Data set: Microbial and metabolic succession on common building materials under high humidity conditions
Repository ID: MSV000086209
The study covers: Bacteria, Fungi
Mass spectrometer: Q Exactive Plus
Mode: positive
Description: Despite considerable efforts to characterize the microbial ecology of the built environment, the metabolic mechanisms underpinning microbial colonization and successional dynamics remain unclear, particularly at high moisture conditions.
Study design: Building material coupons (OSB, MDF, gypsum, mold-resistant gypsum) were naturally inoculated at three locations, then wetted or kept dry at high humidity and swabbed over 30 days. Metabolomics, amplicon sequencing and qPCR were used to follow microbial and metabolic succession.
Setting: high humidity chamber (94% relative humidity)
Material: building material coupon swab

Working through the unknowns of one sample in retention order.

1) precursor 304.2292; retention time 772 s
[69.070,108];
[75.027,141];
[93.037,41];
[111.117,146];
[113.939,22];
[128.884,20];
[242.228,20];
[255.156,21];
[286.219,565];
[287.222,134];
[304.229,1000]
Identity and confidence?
Mass differences fit H2O to 286.219. Small ions: 111.117 C8H15+, 69.070 C5H9+. Formula candidates: C16H34NO2S+ 0.48.

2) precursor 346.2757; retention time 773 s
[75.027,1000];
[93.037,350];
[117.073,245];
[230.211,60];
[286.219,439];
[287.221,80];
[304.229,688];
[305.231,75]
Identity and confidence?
Mass differences fit C3H6 to 304.229. Formula candidates: C19H40NO2S+ 0.17.

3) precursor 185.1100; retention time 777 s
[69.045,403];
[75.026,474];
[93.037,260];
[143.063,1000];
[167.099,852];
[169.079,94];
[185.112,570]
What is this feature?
Mass differences fit H2O to 167.099, C3H6 to 143.063. Small ions: 69.045 C3H5N2+.

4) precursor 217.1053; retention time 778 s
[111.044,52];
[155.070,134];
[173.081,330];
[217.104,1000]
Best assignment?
Ion formula C9H14N4NaO+; adduct and structure open. This scan alone may not settle the call.

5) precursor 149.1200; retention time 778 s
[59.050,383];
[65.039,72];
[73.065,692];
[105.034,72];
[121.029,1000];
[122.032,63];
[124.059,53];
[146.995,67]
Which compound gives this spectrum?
Not annotated.

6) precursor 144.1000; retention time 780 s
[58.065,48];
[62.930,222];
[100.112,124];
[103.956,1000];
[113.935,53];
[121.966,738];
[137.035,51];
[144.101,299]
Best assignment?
Reads as inorganic or metal-containing ion. Confidence 0.80.

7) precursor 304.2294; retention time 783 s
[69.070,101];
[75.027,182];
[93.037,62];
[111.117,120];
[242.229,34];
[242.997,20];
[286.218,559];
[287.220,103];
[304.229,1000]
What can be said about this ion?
Mass differences fit H2O to 286.218. Small ions: 111.117 C8H15+, 69.070 C5H9+. Formula candidates: C16H34NO2S+ 0.50.

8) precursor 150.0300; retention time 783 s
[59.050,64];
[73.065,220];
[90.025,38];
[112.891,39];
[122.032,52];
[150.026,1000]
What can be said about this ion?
Small ions: 73.065 C4H9O+.
